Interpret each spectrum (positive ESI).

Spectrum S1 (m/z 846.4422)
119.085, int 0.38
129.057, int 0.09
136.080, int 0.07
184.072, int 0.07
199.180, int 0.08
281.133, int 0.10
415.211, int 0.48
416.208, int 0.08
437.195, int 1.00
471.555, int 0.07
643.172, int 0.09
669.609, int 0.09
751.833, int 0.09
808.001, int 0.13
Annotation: [2M+NH4]+ of C24H30O6; a weak lead is Austinoneol, C=C1C2(C)CC3=C(C)C4(C=CC(=O)OC4(C)C)CCC3(C)C1(C(=O)OC)C(=O)C2O or something close to it. Another ion of the same compound would help confirm this. Estimated probability 0.52. Retention 6.0 min.
Peaks:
- 119.085 C9H11+
- 281.133 C22H17+
- 415.211 C24H31O6+
- 416.208 C23H30NO6+
- 437.195 C26H29O6+

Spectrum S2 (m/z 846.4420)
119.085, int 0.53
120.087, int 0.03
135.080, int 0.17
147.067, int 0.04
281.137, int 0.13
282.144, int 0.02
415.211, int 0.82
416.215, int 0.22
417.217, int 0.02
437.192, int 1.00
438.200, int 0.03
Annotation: Ion C48H64NO12+, likely [2M+NH4]+ of C24H30O6; structure open. Another ion of the same compound would help confirm this. Estimated probability 0.70. Retention 6.1 min.
Peaks:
- 119.085 C9H11+
- 135.080 C9H11O+
- 281.137 C15H21O5+
- 415.211 C24H31O6+
- 437.192 C26H29O6+

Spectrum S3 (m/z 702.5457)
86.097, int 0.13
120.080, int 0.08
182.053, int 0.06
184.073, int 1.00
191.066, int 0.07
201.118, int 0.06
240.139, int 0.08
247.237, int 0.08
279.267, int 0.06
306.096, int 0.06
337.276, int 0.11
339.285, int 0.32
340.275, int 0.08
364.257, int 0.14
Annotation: Ion formula probably C39H77NO7P+. Class: Glycerophospholipids. This scan alone may not settle the call. Estimated probability 0.89. Retention 6.3 min.
Peaks:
- 86.097 C5H12N+
- 120.080 C8H10N+
- 240.139 C16H18NO+
- 279.267 C19H35O+
- 337.276 C24H35N+•

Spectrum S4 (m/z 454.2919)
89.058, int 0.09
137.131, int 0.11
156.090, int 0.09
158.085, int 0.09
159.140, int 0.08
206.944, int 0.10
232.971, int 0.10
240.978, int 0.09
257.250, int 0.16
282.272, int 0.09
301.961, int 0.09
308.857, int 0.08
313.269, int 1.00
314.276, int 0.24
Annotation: The ion is C21H45NO7P+. Retention 6.6 min.

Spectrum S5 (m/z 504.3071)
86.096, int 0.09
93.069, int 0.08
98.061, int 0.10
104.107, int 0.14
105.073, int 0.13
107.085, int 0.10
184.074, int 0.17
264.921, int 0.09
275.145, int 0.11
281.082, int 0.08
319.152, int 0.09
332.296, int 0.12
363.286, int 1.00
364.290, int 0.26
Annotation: The ion is C25H47NO7P+. Retention 6.6 min.

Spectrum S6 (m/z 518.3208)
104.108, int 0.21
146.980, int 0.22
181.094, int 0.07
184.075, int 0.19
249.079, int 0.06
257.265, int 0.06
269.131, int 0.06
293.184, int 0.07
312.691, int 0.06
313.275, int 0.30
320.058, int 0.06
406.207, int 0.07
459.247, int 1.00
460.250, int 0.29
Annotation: Probably LPC 16:0, C24H50NO7P, as [M+Na]+. Estimated probability 0.90. Retention 6.7 min.
Peaks:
- 313.275 C19H37O3+
- 459.247 C21H41NaO7P+ (loss of C3H9N)

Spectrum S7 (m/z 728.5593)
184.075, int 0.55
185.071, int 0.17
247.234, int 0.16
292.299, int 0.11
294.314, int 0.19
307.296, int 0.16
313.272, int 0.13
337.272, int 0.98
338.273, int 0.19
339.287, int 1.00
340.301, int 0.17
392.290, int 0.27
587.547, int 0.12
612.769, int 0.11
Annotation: The ion is C41H79NO7P+. Class: Glycerophospholipids. Estimated probability 0.97. Retention 7.0 min.
Peaks:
- 292.299 C20H38N+
- 294.314 C20H40N+
- 313.272 C19H37O3+
- 337.272 C21H37O3+
- 340.301 C24H38N+
- 392.290 C20H43NO4P+

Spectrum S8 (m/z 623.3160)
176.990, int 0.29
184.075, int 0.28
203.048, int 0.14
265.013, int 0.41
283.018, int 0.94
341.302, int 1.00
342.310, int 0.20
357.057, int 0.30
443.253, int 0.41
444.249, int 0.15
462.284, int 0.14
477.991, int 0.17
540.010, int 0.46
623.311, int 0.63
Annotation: Probably LPI 18:0, C27H53O12P, as [M+Na]+. Estimated probability 0.75. Retention 7.2 min.
Peaks:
- 283.018 C6H13NaO9P+
- 341.302 C21H41O3+
- 443.253 C21H41NaO6P+ (loss of C6H12O6)
- 623.311 precursor

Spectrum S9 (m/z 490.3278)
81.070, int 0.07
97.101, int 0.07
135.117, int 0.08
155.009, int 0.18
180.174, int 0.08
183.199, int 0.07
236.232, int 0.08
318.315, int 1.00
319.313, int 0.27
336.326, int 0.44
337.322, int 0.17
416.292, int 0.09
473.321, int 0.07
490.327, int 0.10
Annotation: Probably LPE O-20:3, C25H48NO6P, as [M+H]+. Estimated probability 0.75. Retention 7.2 min.
Peaks:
- 81.070 C6H9+
- 97.101 C7H13+
- 135.117 C10H15+
- 155.009 C3H8O5P+
- 180.174 C12H22N+
- 318.315 C22H40N+ (loss of C3H9O6P)
- 336.326 C22H42NO+ (loss of C3H7O5P)
- 416.292 C22H43NO4P+ (loss of C3H6O2)
- 490.327 precursor

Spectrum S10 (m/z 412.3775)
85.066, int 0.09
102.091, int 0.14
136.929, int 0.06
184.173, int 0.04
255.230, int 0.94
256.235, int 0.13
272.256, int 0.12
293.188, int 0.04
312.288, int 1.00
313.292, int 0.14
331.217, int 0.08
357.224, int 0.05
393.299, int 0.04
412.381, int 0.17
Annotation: Ion C25H50NO3+, likely [M+H]+ of C25H49NO3; structure open. Class: Fatty Acyls. This scan alone may not settle the call. Estimated probability 0.86. Retention 7.2 min.
Structure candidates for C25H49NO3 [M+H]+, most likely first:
- CCCCCCCCCCCCCC(=O)OCCN1C(C)(C)CC(O)CC1(C)C (in silico): 18%
- none of these: 82%
Peaks:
- 102.091 C5H12NO+
- 255.230 C16H31O2+ (loss of C9H19NO)
- 312.288 C19H38NO2+ (loss of C6H12O)
- 412.381 precursor

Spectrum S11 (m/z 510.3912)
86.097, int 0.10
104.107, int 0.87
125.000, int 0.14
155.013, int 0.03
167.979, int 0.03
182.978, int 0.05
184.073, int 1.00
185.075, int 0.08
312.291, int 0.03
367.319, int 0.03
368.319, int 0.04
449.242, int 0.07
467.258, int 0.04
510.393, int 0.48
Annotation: Probably LPC O-18:0, C26H56NO6P, as [M+H]+. Estimated probability 0.75. Retention 7.6 min.
Peaks:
- 104.107 C5H14NO+
- 125.000 C2H6O4P+
- 510.393 precursor

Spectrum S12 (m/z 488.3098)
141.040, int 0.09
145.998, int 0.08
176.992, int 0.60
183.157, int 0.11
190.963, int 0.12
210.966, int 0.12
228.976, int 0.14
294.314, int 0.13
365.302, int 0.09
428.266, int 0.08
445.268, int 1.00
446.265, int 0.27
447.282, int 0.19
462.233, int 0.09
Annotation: A weak lead: LPE O-18:1, C23H48NO6P, [M+Na]+. Estimated probability 0.52. Retention 7.6 min.
Peaks:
- 145.998 C2H6NNaO3P+
- 176.992 C3H7NaO5P+
- 294.314 C20H40N+ (loss of C3H8NaO6P)
- 365.302 C21H42NaO3+ (loss of C2H6NO3P)
- 445.268 C21H43NaO6P+ (loss of C2H5N)
- 446.265 C20H42NNaO6P+ (loss of C3H6)
- 447.282 C21H45NaO6P+ (loss of C2H3N)

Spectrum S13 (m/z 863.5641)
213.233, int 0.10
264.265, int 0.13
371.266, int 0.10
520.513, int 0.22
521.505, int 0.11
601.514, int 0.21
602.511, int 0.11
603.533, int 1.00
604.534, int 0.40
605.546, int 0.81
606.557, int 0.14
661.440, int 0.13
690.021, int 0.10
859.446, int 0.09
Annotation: Ion C45H84O13P+, likely [M+H]+ of C45H83O13P; structure open. Class: Glycerophospholipids. Estimated probability 0.80. Retention 7.7 min.
Peaks:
- 521.505 C38H65+
- 603.533 C39H71O4+
- 605.546 C39H73O4+
- 661.440 C35H66O9P+

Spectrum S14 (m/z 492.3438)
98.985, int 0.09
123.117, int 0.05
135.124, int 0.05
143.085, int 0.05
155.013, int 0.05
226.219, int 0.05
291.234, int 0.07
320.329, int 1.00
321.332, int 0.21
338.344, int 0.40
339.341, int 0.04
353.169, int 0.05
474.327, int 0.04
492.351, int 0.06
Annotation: A weak lead: LPE O-20:2, C25H50NO6P, [M+H]+. This scan alone may not settle the call. Estimated probability 0.61. Retention 7.7 min.
Peaks:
- 123.117 C9H15+
- 143.085 C11H11+
- 320.329 C22H42N+ (loss of C3H9O6P)

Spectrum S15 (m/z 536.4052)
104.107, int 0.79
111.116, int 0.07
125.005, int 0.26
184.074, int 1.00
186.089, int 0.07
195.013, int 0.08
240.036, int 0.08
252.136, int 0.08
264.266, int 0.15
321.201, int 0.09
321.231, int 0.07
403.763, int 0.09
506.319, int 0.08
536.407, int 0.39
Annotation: Ion C28H59NO6P+, likely [M+H]+ of C28H58NO6P; structure open. Estimated probability 0.80. Retention 7.7 min.
Peaks:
- 104.107 C5H14NO+
- 111.116 C8H15+
- 186.089 C5H17NO4P+
- 252.136 C10H23NO4P+
- 536.407 precursor

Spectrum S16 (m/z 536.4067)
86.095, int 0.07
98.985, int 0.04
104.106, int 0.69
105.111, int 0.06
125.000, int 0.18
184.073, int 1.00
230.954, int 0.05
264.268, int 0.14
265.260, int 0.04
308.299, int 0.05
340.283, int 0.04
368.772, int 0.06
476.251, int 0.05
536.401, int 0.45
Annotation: A weak lead: LPC O-20:1, C28H58NO6P, [M+H]+. Estimated probability 0.53. Retention 7.7 min.
Peaks:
- 98.985 H4O4P+
- 104.106 C5H14NO+
- 125.000 C2H6O4P+
- 264.268 C18H34N+
- 340.283 C20H38NO3+ (loss of C8H21O3P)
- 536.401 precursor

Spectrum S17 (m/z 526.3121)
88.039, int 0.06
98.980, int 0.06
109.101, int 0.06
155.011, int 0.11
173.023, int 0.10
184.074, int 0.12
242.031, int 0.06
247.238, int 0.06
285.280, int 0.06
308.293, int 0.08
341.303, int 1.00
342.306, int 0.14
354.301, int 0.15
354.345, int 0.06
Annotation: A weak lead: LPS 18:0, C24H48NO9P, [M+H]+. Estimated probability 0.54. Retention 7.7 min.
Peaks:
- 88.039 C3H6NO2+
- 109.101 C8H13+
- 285.280 C18H37O2+
- 308.293 C20H38NO+
- 341.303 C21H41O3+ (loss of C3H8NO6P)
- 354.301 C21H40NO3+ (loss of C3H9O6P)

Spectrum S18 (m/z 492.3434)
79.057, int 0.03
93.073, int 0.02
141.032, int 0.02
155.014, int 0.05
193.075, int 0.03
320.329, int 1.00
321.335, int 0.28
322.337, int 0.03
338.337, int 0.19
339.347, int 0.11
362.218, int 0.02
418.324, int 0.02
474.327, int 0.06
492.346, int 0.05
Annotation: Ion formula probably C25H51NO6P+. This scan alone may not settle the call. Estimated probability 0.90. Retention 7.7 min.
Peaks:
- 320.329 C22H42N+ (loss of C3H9O6P)
- 492.346 precursor

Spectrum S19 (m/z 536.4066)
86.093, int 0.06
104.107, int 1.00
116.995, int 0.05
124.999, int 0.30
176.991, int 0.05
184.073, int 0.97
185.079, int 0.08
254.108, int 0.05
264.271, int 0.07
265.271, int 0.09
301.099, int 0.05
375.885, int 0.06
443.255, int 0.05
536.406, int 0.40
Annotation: A weak lead: LPC O-20:1, C28H58NO6P, [M+H]+. Estimated probability 0.53. Retention 7.7 min.
Peaks:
- 104.107 C5H14NO+
- 124.999 C2H6O4P+
- 536.406 precursor

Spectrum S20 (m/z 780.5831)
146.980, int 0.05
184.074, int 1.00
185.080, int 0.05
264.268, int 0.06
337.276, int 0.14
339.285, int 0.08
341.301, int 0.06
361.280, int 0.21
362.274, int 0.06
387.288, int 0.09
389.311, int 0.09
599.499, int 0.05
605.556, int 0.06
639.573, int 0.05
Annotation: Ion formula probably C45H83NO7P+. Retention 7.7 min.
Peaks:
- 264.268 C18H34N+
- 337.276 C24H35N+•
- 387.288 C25H39O3+
- 599.499 C39H67O4+ (loss of C6H16NO3P)
- 639.573 C43H75O3+ (loss of C2H8NO4P)

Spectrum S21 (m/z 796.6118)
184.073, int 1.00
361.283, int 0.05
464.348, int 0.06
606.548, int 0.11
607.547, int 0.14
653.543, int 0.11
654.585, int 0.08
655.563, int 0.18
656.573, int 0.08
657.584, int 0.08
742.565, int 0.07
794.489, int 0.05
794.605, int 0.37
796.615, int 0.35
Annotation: Ion formula probably C44H88NNaO7P+. Class: Glycerophospholipids. Another ion of the same compound would help confirm this. Estimated probability 0.79. Retention 7.7 min.
Peaks:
- 464.348 C24H51NO5P+
- 607.547 C42H71O2+ (loss of C2H17NNaO5P)
- 657.584 C43H77O4+ (loss of CH11NNaO3P)
- 796.615 precursor

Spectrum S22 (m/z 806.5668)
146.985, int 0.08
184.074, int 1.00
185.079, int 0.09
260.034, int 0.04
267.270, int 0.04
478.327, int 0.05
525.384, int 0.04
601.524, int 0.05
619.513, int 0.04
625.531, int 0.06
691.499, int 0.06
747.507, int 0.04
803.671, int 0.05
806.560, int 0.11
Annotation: Probably PC 38:6, C46H80NO8P, as [M+H]+. Estimated probability 0.81. Retention 7.8 min.
Peaks:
- 478.327 C24H49NO6P+
- 806.560 precursor

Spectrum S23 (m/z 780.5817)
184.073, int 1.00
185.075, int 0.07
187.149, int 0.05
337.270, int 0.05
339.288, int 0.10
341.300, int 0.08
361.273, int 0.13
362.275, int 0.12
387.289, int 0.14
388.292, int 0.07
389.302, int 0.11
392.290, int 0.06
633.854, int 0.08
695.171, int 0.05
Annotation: Ion formula probably C45H81NO7P+. Retention 7.8 min.

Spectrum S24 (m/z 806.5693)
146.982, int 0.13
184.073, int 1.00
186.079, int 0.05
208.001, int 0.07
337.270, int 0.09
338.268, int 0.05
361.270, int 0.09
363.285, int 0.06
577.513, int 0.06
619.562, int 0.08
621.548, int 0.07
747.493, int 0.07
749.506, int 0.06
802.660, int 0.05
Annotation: Probably PC 38:6, C46H80NO8P, as [M+H]+. Estimated probability 0.78. Retention 7.8 min.
Peaks:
- 208.001 C5H7NO6P+
- 338.268 C20H36NO3+
- 619.562 C40H75O4+ (loss of C6H6NO4P)
- 747.493 C43H72O8P+ (loss of C3H9N)
- 749.506 C43H74O8P+ (loss of C3H7N)

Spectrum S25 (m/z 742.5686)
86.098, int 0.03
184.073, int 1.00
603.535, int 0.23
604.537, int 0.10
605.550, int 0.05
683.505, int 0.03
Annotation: Ion formula probably C42H81NO7P+. This scan alone may not settle the call. Estimated probability 0.52. Retention 7.8 min.
Peaks:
- 603.535 C39H71O4+ (loss of C3H10NO3P)
- 605.550 C39H73O4+ (loss of C3H8NO3P)

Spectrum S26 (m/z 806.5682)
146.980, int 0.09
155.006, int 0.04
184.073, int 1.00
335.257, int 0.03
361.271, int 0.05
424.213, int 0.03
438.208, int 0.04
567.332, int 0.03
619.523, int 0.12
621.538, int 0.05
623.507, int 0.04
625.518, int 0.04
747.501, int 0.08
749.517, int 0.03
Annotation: Ion C46H81NO8P+, likely [M+H]+ of C46H80NO8P; structure open. Class: Glycerophospholipids. Estimated probability 0.85. Retention 7.9 min.
Peaks:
- 361.271 C23H37O3+
- 621.538 C39H74O3P+ (loss of C7H7NO5)

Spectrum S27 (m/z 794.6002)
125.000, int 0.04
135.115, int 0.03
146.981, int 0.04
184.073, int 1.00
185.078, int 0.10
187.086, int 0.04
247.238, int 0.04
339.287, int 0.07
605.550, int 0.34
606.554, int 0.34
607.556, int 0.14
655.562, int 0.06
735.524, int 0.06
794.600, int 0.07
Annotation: Ion formula probably C46H85NO7P+. This scan alone may not settle the call. Estimated probability 0.67. Retention 7.9 min.
Peaks:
- 339.287 C21H39O3+
- 605.550 C39H73O4+ (loss of C7H12NO3P)
- 606.554 C35H77NO4P+ (loss of C11H8O3)
- 655.562 C43H75O4+ (loss of C3H10NO3P)
- 794.600 precursor

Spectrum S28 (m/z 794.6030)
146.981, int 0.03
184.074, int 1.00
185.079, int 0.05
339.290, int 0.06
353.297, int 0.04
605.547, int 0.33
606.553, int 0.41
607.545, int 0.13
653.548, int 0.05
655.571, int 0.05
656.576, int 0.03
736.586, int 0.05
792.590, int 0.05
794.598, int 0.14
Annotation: Ion formula probably C44H86NNaO7P+. Another ion of the same compound would help confirm this. Estimated probability 0.76. Retention 7.9 min.
Peaks:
- 339.290 C21H39O3+
- 655.571 C38H81NaO4P+ (loss of C6H5NO3)
- 794.598 precursor

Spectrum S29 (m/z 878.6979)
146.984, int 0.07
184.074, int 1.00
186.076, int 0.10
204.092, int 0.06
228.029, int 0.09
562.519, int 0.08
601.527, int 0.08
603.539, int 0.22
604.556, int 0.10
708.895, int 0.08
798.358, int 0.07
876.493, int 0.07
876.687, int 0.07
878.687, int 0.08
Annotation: Probably PC O-44:5, C52H96NO7P, as [M+H]+. Estimated probability 0.75. Retention 8.0 min.
Peaks:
- 146.984 C4H4O4P+
- 562.519 C36H68NO3+

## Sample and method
Organism: Homo sapiens
Acquired on: maXis
Study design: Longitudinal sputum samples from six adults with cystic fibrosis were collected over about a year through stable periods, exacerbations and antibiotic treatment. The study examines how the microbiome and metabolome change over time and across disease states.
Extract: ethyl acetate and methanol
Clinical group: cystic fibrosis
Material: sputum
Method: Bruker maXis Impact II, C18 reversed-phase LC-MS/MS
Data set: Longitudinal CF Sputum Samples
MassIVE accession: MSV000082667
